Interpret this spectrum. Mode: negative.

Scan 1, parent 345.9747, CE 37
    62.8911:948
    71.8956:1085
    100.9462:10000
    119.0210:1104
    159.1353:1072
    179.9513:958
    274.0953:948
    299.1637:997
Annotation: Reads as inorganic or metal-containing ion. (p = 0.65). Eluted at 1449 s.

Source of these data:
Source: Mus musculus
MS platform: Thermo Q Exactive Plus Orbitrap
Time: 60 min after glutamine
Material: primary hepatocytes
Genotype: GLS2 knockout
Treatment: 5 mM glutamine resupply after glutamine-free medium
Sample: chromatography: Other; HILICpak VT50 2D column (150 mm x 2.0 mm, 5 µm particle size, Shodex, Japan)
Data set: GLS2KO vs WT mouse hepatocytes
